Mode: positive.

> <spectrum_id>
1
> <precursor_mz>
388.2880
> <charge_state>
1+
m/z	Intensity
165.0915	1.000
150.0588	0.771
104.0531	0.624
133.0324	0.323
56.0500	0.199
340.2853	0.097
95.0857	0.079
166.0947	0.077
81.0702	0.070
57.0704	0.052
Best ion formula, uncertain: C24H38NO3+. Some main peaks are unassigned, so the spectrum may be mixed. RT = 339 s

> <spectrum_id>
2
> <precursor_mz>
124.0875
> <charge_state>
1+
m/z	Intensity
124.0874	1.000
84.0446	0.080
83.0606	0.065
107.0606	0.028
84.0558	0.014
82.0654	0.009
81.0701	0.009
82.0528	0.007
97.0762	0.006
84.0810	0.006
The ion is C6H10N3+. Likely class: Diazines. (p = 1.00). RT = 340 s.
Fragment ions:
124.0874 = precursor
107.0606 = C6H7N2+ (NH3 lost)
97.0762 = C5H9N2+ (HCN lost)
84.0810 = C5H10N+ (CN2 lost)
84.0558 = C3H6N3+ (C3H4 lost)
83.0606 = C4H7N2+ (C2H3N lost)
82.0654 = C5H8N+ (CH2N2 lost)

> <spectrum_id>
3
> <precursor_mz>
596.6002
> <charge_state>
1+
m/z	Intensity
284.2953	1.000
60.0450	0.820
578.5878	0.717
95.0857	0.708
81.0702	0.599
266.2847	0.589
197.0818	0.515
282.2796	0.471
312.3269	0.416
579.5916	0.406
Likely formula C38H77NO3 ([M+H]+, ion C38H78NO3+). Likely class: Sphingolipids. (p = 0.95). RT = 350 s.
Fragment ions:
578.5878 = C38H76NO2+ (H2O lost)
312.3269 = C20H42NO+
284.2953 = C18H38NO+
282.2796 = C18H36NO+
266.2847 = C18H36N+
95.0857 = C7H11+
81.0702 = C6H9+
60.0450 = C2H6NO+

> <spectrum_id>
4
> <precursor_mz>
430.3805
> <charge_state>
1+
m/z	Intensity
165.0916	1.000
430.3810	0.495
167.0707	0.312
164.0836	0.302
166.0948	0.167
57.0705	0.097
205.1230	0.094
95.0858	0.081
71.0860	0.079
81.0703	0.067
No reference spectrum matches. No formula scored well. Fragments with one fitting formula: 95.0858 C7H11+, 81.0703 C6H9+, 71.0860 C5H11+, 57.0705 C4H9+. RT = 360 s

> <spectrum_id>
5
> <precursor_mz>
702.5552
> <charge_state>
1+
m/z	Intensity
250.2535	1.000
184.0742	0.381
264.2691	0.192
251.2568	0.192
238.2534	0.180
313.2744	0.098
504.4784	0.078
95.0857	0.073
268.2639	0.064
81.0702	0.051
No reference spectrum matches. No formula scored well. Fragments with one fitting formula: 95.0857 C7H11+, 81.0702 C6H9+. RT = 377 s

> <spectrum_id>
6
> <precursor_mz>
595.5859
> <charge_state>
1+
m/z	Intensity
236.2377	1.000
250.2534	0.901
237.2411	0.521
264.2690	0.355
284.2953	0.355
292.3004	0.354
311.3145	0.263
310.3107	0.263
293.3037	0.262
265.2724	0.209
A weak lead: Cer 38:1;O2, C38H75NO3, [M+H]+. What was isolated is the M+1 isotope of that ion. (p = 0.64). RT = 380 s

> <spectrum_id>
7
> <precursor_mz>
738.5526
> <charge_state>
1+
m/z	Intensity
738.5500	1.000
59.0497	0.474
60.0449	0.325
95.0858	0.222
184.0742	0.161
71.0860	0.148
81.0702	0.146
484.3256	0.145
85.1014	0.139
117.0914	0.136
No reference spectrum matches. Candidate ion formulas, none certain: C42H76NO9+ (score 0.83, explains 95%). The first would be C42H75NO9 as [M+H]+. Under C42H76NO9+: main product ions: 117.0914 C6H13O2+, 95.0858 C7H11+, 85.1014 C6H13+, 81.0702 C6H9+, 71.0860 C5H11+, 60.0449 C2H6NO+, 59.0497 C3H7O+. RT = 390 s

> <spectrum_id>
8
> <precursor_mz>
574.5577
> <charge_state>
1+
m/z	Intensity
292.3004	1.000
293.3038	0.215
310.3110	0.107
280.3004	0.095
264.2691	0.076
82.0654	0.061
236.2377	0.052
A weak lead: Cer 38:2;O2, C38H73NO3, [M+H-H2O]+. (p = 0.64). RT = 397 s.
Fragment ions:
310.3110 = C20H40NO+
292.3004 = C20H38N+
280.3004 = C19H38N+
264.2691 = C18H34N+
236.2377 = C16H30N+
82.0654 = C5H8N+

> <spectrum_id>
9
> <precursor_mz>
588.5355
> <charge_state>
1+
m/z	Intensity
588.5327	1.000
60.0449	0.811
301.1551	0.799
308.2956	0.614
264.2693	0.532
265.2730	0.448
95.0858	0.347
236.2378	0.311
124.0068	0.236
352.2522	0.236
A weak lead: Cer 36:1;O2, C36H71NO3, [M+Na]+. This ion alone may not settle the call. (p = 0.53). RT = 398 s.
Fragment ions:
588.5327 = precursor
308.2956 = C20H38NO+
264.2693 = C18H34N+
236.2378 = C16H30N+
95.0858 = C7H11+
60.0449 = C2H6NO+

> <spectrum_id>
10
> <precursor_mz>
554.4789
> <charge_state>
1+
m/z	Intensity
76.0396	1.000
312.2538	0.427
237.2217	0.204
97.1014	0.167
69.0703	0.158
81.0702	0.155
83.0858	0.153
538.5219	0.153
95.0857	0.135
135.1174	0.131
[M+H]+ of C33H63NO5; a weak lead is CC(C)CCCCCCCCCCCC(=O)OC(CCCCCCCCCCC(C)C)CC(=O)NCC(=O)O or something close to it. Likely class: Carboxylic acids and derivatives. (p = 0.52). RT = 415 s.
Ranked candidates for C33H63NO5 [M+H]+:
Topostin B-553, CCCCCCCCCCCCCC(CC(=O)NCC(=O)O)OC(=O)CCCCCCCCCCCC(C)C: 0.15
CC(C)CCCCCCCCCCCC(=O)OC(CCCCCCCCCCC(C)C)CC(=O)NCC(=O)O: 0.12
something else: 0.73
Fragment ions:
312.2538 = C18H34NO3+
237.2217 = C16H29O+
135.1174 = C10H15+
97.1014 = C7H13+
95.0857 = C7H11+
83.0858 = C6H11+
81.0702 = C6H9+
76.0396 = C2H6NO2+
69.0703 = C5H9+

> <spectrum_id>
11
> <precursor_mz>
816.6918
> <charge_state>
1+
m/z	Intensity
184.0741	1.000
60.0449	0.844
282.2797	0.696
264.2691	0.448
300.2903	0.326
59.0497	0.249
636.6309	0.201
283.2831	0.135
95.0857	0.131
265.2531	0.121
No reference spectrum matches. No formula scored well. Precursor loses C6H12O6 to 636.6309. Fragments with one fitting formula: 95.0857 C7H11+, 60.0449 C2H6NO+, 59.0497 C3H7O+. RT = 448 s

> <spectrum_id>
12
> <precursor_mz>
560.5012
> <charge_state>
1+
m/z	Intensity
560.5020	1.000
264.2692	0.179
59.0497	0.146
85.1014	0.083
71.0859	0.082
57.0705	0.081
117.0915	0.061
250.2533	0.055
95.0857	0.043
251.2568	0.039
Best ion formula, uncertain: C34H67NNaO3+. (p = 0.71). RT = 453 s.
Fragment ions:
560.5020 = precursor
264.2692 = C18H34N+
250.2533 = C17H32N+
117.0915 = C6H13O2+
95.0857 = C7H11+
85.1014 = C6H13+
71.0859 = C5H11+
59.0497 = C3H7O+
57.0705 = C4H9+

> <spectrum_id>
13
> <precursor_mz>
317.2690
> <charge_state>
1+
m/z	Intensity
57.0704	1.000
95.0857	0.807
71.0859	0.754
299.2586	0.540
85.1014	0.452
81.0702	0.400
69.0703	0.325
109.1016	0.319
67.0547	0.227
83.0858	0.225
A weak lead: MG 15:0, C18H36O4, [M+H]+. (p = 0.68). RT = 455 s.
Fragment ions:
299.2586 = C18H35O3+ (H2O lost)
109.1016 = C8H13+
95.0857 = C7H11+
85.1014 = C6H13+
83.0858 = C6H11+
81.0702 = C6H9+
71.0859 = C5H11+
69.0703 = C5H9+
67.0547 = C5H7+
57.0704 = C4H9+

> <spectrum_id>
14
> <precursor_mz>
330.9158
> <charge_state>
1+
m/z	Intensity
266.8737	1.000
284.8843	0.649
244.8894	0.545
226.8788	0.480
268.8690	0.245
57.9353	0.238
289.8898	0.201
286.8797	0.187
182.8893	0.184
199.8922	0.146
Reads as inorganic or metal-containing ion. (p = 0.80). RT = 466 s

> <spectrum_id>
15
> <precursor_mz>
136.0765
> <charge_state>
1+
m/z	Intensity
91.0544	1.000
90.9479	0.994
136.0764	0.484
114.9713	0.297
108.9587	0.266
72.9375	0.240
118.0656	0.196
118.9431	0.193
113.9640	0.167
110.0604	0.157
The ion is C8H10NO+. RT = 505 s

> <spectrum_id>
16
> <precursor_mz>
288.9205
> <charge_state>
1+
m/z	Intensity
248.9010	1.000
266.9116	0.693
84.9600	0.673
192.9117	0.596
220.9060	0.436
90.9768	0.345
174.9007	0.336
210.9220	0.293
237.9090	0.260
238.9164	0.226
Reads as inorganic or metal-containing ion. (p = 0.80). RT = 509 s

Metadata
Organism or sample type: Mus musculus
Acquired on: Q-Exactive
This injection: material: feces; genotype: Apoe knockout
Data set: ApoEKO IHC mousegut
Repository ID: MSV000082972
